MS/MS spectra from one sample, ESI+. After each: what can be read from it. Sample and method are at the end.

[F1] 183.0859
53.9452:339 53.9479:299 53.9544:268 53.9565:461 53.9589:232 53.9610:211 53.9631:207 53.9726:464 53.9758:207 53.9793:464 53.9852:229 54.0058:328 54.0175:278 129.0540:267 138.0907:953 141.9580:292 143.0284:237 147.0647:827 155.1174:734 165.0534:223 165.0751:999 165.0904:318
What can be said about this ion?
Precursor loses H2O to 165.0751, 2 H2O to 147.0647, 3 H2O to 129.0540. [M+H]+ of C6H14O6; a weak lead is Mannitol, OCC(O)C(O)C(O)C(O)CO or something close to it. Much of the strong signal is not assigned to this ion. RT = 3.6 min

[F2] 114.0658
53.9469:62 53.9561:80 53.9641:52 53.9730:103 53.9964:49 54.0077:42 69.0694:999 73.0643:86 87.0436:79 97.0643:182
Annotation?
Ion formula C4H8N3O+; adduct and structure open. This scan alone may not settle the call. Much of the strong signal is not assigned to this ion. RT = 3.6 min

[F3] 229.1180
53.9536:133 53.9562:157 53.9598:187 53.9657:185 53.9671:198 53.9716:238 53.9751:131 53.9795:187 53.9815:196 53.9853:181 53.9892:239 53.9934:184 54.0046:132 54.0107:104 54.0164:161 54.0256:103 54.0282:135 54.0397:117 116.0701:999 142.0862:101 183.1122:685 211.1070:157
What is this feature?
Precursor loses H2O to 211.1070, CH2O2 to 183.1122. Peaks explained: 211.1070 C10H15N2O3+, 183.1122 C9H15N2O2+, 142.0862 C7H12NO2+, 116.0701 C5H10NO2+. Likely formula C10H16N2O4 ([M+H]+, ion C10H17N2O4+). Much of the strong signal is not assigned to this ion. RT = 3.9 min

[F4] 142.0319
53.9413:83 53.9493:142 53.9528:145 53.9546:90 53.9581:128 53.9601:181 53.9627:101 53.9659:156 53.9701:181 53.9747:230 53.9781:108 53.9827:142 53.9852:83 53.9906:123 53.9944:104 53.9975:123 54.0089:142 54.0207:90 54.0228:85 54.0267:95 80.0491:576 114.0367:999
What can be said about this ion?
Precursor loses CO to 114.0367. Fragments: 114.0367 C5H8NS+, 80.0491 C5H6N+. Likely formula C6H7NOS ([M+H]+, ion C6H8NOS+). RT = 3.9 min

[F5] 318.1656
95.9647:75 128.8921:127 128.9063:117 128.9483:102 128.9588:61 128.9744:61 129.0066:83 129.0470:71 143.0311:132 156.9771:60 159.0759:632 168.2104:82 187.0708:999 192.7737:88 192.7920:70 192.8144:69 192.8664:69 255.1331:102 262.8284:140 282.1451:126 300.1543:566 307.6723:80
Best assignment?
Precursor loses H2O to 300.1543, 2 H2O to 282.1451. Likely formula C13H23N3O6 ([M+H]+, ion C13H24N3O6+). Confidence 0.74. RT = 4.0 min.
Candidates for C13H23N3O6 [M+H]+, with the chance of each: 0.09 Gly-Glu-Leu, CC(C)CC(NC(=O)C(CCC(=O)O)NC(=O)CN)C(=O)O; 0.08 Ala-Asp-Ile, CCC(C)C(NC(=O)C(CC(=O)O)NC(=O)C(C)N)C(=O)O; 0.05 Ala-Asp-Leu, CC(C)CC(NC(=O)C(CC(=O)O)NC(=O)C(C)N)C(=O)O; 0.78 other

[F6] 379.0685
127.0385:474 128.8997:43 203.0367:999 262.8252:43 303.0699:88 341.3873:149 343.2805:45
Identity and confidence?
Precursor loses C6H8O6 to 203.0367. Tentative formulas, best first: C14H19O10S+ (42% of fragment height). RT = 4.0 min

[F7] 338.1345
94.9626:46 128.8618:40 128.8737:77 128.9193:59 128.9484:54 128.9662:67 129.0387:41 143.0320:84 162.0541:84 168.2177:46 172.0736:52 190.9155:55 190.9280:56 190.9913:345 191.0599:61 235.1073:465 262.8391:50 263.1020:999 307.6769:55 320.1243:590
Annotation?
Precursor loses H2O to 320.1243, C2H5NO2 to 263.1020. Tentative formulas, best first: C15H20N3O6+ (48% of fragment height). Top candidate: [M+H]+ of C15H19N3O6. RT = 4.0 min

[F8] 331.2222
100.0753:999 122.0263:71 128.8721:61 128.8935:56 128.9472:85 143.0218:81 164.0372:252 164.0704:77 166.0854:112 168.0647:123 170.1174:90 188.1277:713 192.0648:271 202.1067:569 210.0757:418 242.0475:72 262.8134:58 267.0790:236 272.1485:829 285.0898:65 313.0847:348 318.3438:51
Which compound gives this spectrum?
Precursor loses C3H9N to 272.1485. Tentative formulas, best first: C16H31N2O5+ (51% of fragment height). RT = 4.0 min

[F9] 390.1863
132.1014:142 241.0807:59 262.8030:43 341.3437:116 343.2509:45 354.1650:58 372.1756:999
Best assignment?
Precursor loses H2O to 372.1756. Tentative formulas, best first: C16H28N3O8+ (42% of fragment height). Top candidate: [M+H]+ of C16H27N3O8. Under C16H28N3O8+: fragment formulas: 372.1756 C16H26N3O7+, 354.1650 C16H24N3O6+, 241.0807 C10H13N2O5+, 132.1014 C6H14NO2+. RT = 4.1 min

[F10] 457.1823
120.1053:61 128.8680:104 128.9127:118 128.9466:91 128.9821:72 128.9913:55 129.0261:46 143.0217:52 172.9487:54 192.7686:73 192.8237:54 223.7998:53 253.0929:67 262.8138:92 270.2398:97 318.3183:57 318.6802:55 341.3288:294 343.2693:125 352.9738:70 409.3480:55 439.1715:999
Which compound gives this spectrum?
Precursor loses H2O to 439.1715. Ion formula probably C23H30NaO8+. Confidence 0.59. RT = 4.1 min

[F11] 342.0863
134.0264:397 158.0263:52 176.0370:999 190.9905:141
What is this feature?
Not annotated. RT = 4.1 min

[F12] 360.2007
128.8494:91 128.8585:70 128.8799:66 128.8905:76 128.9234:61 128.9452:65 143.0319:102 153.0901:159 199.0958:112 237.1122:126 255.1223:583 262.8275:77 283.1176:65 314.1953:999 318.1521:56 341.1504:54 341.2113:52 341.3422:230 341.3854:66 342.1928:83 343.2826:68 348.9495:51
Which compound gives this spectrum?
Precursor loses CH2O2 to 314.1953. Ion formula probably C17H30NO7+. Confidence 0.56. RT = 4.2 min

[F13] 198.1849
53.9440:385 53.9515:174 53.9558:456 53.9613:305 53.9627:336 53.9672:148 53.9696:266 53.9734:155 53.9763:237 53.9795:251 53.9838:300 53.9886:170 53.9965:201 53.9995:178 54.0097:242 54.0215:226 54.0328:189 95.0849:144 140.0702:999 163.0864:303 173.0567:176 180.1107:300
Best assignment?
Ion formula probably C12H24NO+. Much of the strong signal is not assigned to this ion. RT = 4.3 min

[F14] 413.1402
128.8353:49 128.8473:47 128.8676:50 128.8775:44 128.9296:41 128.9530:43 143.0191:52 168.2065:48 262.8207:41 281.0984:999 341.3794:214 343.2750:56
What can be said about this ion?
Precursor loses C5H8O4 to 281.0984. Likely N6-Threonylcarbamoyladenosine, CC(O)C(NC(=O)Nc1ncnc2c1ncn2C1OC(CO)C(O)C1O)C(=O)O (C15H20N6O8, [M+H]+). This scan alone may not settle the call. Confidence 0.76. RT = 4.3 min.
Candidates for C15H20N6O8 [M+H]+, with the chance of each: 0.76 N6-Threonylcarbamoyladenosine, CC(O)C(NC(=O)Nc1ncnc2c1ncn2C1OC(CO)C(O)C1O)C(=O)O; 0.24 other

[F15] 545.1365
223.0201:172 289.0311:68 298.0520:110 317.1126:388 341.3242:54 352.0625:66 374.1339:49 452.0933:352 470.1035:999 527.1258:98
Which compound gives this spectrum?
Precursor loses C2H5NO2 to 470.1035. Assigned ions: 470.1035 C19H24N3O7S2+, 452.0933 C19H22N3O6S2+. Likely formula C21H28N4O9S2 ([M+H]+, ion C21H29N4O9S2+). Class: Carboxylic acids and derivatives. Confidence 0.87. RT = 4.5 min.
Candidates for C21H28N4O9S2 [M+H]+, with the chance of each: 0.17 NC(CSSCC(NC(=O)CCC(NC(=O)Cc1ccccc1)C(=O)O)C(=O)NCC(=O)O)C(=O)O (in silico); 0.83 other

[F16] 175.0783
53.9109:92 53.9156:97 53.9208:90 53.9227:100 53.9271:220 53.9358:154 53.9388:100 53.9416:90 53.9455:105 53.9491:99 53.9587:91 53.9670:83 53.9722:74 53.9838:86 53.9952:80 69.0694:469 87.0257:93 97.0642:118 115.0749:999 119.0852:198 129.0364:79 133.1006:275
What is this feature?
Main product ions: 115.0749 C6H11O2+, 97.0642 C6H9O+, 87.0257 C4H7S+, 69.0694 C5H9+. Likely formula C8H14O2S ([M+H]+, ion C8H15O2S+). Confidence 0.81. RT = 4.6 min.
Candidates for C8H14O2S [M+H]+, with the chance of each: 0.15 1-sulfanylethyl cyclopentanecarboxylate, CC(S)OC(=O)C1CCCC1; 0.85 other

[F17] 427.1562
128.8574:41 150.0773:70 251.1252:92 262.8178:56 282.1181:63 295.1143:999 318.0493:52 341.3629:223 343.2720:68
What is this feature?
Precursor loses C5H8O4 to 295.1143. Ion formula probably C18H28NaO10+. This scan alone may not settle the call. Confidence 0.79. RT = 4.7 min

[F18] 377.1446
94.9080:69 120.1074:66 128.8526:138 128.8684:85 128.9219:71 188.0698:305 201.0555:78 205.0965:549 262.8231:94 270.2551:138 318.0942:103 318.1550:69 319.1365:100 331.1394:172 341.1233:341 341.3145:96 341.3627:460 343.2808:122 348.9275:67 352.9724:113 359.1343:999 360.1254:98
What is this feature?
Precursor loses H2O to 359.1343, 2 H2O to 341.1233, CH2O2 to 331.1394. Fragments: 359.1343 C17H19N4O5+, 341.1233 C17H17N4O4+, 331.1394 C16H19N4O4+, 205.0965 C11H13N2O2+, 188.0698 C11H10NO2+. Ion formula probably C17H21N4O6+. Confidence 0.64. RT = 4.8 min.
Candidates for C17H20N4O6 [M+H]+, with the chance of each: 0.13 NCC(=O)NC(CC(=O)O)C(=O)NC(Cc1c[nH]c2ccccc12)C(=O)O; 0.04 NC(CC(=O)O)C(=O)NCC(=O)NC(Cc1c[nH]c2ccccc12)C(=O)O; 0.83 other

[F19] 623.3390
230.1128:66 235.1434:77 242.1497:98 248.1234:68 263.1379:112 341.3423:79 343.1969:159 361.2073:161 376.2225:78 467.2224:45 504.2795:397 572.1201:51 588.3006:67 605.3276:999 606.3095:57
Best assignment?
Precursor loses H2O to 605.3276. Ion formula probably C29H47N6O9+. Confidence 0.83. RT = 5.0 min

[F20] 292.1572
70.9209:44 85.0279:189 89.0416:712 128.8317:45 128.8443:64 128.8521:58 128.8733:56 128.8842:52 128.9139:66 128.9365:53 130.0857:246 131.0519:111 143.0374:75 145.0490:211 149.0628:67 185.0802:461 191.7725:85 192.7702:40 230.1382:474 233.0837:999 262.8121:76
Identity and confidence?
Precursor loses C3H9N to 233.0837. Tentative formulas, best first: C13H26NO4S+ (66% of fragment height). Top candidate: [M+H]+ of C13H25NO4S. Under C13H26NO4S+: fragments: 233.0837 C10H17O4S+, 230.1382 C11H20NO4+, 185.0802 C9H13O4+, 89.0416 C4H9S+. RT = 5.0 min

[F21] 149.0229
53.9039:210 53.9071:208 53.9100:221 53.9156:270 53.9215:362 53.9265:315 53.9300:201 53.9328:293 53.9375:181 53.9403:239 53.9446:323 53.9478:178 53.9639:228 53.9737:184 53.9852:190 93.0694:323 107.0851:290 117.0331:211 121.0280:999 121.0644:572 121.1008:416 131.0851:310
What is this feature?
Precursor loses CO to 121.0280. Ion formula probably C8H5O3+. Much of the strong signal is not assigned to this ion. RT = 5.2 min

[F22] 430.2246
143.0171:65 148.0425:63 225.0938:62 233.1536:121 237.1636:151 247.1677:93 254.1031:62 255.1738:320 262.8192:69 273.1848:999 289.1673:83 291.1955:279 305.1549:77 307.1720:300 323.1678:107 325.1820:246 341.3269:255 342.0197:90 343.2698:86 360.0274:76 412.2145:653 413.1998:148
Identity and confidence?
Precursor loses H2O to 412.2145. Ion formula probably C21H36NO6S+. Confidence 0.81. RT = 5.2 min

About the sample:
Species: Homo sapiens
Mass spectrometer: LTQ Orbitrap
Method: positive ionization, DDA, LTQ Orbitrap
Time: 24 h
Material: urine
Treatment: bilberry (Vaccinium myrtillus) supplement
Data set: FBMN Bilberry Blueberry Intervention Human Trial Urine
